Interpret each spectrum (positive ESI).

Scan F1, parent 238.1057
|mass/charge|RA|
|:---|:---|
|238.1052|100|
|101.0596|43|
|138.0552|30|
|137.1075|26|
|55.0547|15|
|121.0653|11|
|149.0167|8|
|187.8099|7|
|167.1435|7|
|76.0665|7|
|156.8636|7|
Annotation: By mass alone: 138.0552 C7H8NO2+, 101.0596 C5H9O2+, 55.0547 C4H7+. Formula: undetermined. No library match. Retention 43 s.

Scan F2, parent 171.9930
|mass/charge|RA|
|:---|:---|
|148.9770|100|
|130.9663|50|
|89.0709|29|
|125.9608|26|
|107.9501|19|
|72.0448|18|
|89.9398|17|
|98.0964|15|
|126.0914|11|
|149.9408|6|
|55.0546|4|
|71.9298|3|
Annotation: Reads as inorganic or metal-containing ion. Confidence 0.80. Retention 44 s.

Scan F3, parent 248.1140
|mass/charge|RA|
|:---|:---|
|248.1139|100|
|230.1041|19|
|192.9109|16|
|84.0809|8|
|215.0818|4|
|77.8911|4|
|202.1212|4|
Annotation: Best ion formula, uncertain: C11H14N5O2+. This scan alone may not settle the call. Retention 45 s.

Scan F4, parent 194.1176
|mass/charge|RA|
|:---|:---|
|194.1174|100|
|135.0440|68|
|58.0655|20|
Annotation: Tentatively (4-carboxyphenyl)methyl-trimethylazanium, C[N+](C)(C)Cc1ccc(C(=O)O)cc1 (C11H16NO2, [M]+). Confidence 0.58. Retention 51 s.
Peak formulas, by exact mass: 58.0655: C3H8N+ | 135.0440: C8H7O2+ | 194.1174: precursor
Chance of each structure for C11H16NO2 [M]+: (4-carboxyphenyl)methyl-trimethylazanium, C[N+](C)(C)Cc1ccc(C(=O)O)cc1, p=58% | (3-carboxyphenyl)methyl-trimethylazanium, C[N+](C)(C)Cc1cccc(C(=O)O)c1, p=6% | other, p=36%

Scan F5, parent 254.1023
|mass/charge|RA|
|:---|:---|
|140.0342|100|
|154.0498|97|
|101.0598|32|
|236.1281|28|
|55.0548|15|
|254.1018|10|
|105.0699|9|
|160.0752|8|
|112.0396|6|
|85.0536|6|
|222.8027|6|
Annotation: Ion C12H16NO5+, likely [M+H]+ of C12H15NO5; structure open. Confidence 0.81. Retention 56 s.
Peak formulas, by exact mass: 55.0548: C4H7+ | 101.0598: C5H9O2+ | 105.0699: C8H9+ | 112.0396: C5H6NO2+ | 140.0342: C6H6NO3+ | 154.0498: C7H8NO3+ | 160.0752: C10H10NO+ | 254.1018: precursor

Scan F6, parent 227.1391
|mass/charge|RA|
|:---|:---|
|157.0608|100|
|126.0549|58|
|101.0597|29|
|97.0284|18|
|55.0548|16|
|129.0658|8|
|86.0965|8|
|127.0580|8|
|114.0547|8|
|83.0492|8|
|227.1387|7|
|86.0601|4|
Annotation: Best ion formula, uncertain: C11H19N2O3+. Confidence 0.52. Retention 59 s.
Peak formulas, by exact mass: 55.0548: C4H7+ | 83.0492: C5H7O+ | 86.0601: C4H8NO+ | 86.0965: C5H12N+ | 97.0284: C5H5O2+ | 101.0597: C5H9O2+ | 114.0547: C5H8NO2+ | 126.0549: C6H8NO2+ | 129.0658: C5H9N2O2+ | 157.0608: C6H9N2O3+ | 227.1387: precursor
Chance of each structure for C11H18N2O3 [M+H]+: pentobarbital, CCCC(C)C1(CC)C(=O)NC(=O)NC1=O, p=39% | other, p=61%

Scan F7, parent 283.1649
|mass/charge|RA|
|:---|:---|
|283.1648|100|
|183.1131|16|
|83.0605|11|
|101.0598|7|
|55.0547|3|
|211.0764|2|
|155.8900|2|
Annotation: Best ion formula, uncertain: C14H23N2O4+. Confidence 0.62. Retention 60 s.
Peak formulas, by exact mass: 55.0547: C4H7+ | 83.0605: C4H7N2+ | 101.0598: C5H9O2+ | 183.1131: C9H15N2O2+ | 283.1648: precursor
Chance of each structure for C14H23N2O4 [M]+: Cc1n(CCCCC(=O)O)cc[n+]1CCCCC(=O)O (in silico), p=16% | other, p=84%

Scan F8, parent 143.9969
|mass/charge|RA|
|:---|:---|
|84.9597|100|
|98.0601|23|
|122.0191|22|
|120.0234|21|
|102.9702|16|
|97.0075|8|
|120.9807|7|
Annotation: Reads as inorganic or metal-containing ion. This scan alone may not settle the call. Confidence 0.78. Retention 62 s.

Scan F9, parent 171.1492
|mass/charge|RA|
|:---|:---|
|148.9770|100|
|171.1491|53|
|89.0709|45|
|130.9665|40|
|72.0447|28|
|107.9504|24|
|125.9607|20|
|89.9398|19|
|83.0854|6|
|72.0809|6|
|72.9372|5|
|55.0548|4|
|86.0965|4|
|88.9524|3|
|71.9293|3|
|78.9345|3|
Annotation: Best ion formula, uncertain: C9H19N2O+. Much of the strong signal is not assigned to this ion. Retention 63 s.

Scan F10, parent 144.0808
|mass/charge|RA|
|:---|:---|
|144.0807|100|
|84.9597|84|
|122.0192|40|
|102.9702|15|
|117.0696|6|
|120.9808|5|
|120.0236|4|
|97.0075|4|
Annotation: Reads as inorganic or metal-containing ion. This scan alone may not settle the call. Confidence 0.78. Retention 70 s.

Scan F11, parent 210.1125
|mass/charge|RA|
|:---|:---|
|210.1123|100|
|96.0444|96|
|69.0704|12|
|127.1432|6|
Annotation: Ion C11H16NO3+, likely [M+H]+ of C11H15NO3; structure open. Confidence 0.90. Retention 70 s.
Peak formulas, by exact mass: 69.0704: C5H9+ | 96.0444: C5H6NO+ | 210.1123: precursor

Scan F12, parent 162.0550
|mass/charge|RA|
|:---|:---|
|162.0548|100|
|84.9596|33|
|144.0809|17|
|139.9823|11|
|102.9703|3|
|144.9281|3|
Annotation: Ion formula C9H8NO2+; adduct and structure open. This scan alone may not settle the call. Retention 74 s.

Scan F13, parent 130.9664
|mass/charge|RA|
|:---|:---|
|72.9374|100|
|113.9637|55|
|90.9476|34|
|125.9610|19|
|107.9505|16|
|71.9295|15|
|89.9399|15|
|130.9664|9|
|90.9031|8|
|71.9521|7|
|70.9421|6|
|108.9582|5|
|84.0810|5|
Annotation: Reads as inorganic or metal-containing ion. Confidence 0.80. Retention 74 s.

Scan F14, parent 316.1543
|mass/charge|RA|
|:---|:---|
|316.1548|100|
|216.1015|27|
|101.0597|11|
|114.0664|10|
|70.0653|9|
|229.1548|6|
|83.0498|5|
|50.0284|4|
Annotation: Best ion formula, uncertain: C18H22NO4+. Confidence 0.55. Retention 76 s.
Peak formulas, by exact mass: 70.0653: C4H8N+ | 83.0498: C5H7O+ | 101.0597: C5H9O2+ | 216.1015: C13H14NO2+ | 316.1548: precursor

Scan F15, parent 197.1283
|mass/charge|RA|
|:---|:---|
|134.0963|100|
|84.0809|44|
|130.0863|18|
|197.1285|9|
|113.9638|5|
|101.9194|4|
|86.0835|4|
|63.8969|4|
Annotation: [M+H]+ of C10H16N2O2, probably alpha-Amino-1H-pyrrole-1-hexanoic acid, NC(CCCCn1cccc1)C(=O)O. Class: Carboxylic acids and derivatives. Confidence 0.71. Retention 83 s.
Peak formulas, by exact mass: 84.0809: C5H10N+ | 130.0863: C6H12NO2+ from *CCCCC(N)C(=O)O | 134.0963: C9H12N+ | 197.1285: precursor
Chance of each structure for C10H16N2O2 [M+H]+: alpha-Amino-1H-pyrrole-1-hexanoic acid, NC(CCCCn1cccc1)C(=O)O, p=71% | other, p=29%

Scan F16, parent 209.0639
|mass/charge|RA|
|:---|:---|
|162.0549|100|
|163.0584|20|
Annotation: Ion C10H10NO4+, likely [M+H]+ of C10H9NO4; structure open. What was isolated is the M+1 isotope of that ion. Confidence 0.85. Retention 90 s.

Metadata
Species: Rattus
Mass spectrometer: Q Exactive
Study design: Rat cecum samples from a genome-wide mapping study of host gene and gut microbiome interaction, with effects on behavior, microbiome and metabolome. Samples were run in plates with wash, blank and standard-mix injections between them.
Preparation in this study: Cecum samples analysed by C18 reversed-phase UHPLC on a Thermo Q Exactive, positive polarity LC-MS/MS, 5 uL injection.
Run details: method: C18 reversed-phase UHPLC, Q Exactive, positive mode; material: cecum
Title: SEED - Rat Cecum
